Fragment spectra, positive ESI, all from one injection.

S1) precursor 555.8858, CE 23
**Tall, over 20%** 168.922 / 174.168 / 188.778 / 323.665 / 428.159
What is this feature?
Reads as inorganic or metal-containing ion. Estimated probability 0.65. Elutes at 1.4 min.

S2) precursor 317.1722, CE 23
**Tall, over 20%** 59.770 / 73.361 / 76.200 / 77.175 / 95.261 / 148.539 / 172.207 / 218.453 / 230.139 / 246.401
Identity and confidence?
Ion formula probably C17H26NaO4+. Another ion of the same compound would help confirm this. Much of the strong signal is not assigned to this ion. Elutes at 0.2 min.

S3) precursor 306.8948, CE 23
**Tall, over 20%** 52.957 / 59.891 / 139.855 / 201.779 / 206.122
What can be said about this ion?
Reads as inorganic or metal-containing ion. Estimated probability 0.65. Elutes at 0.1 min.

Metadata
Sample origin: Homo sapiens
Instrument: Thermo Orbitrap Exploris 240
Time: 24 hours post infection
Strain: HFF-hTERT fibroblasts
Material: cultured fibroblast cells
Treatment: HCMV infection (TB40/E-GFP)
Sample: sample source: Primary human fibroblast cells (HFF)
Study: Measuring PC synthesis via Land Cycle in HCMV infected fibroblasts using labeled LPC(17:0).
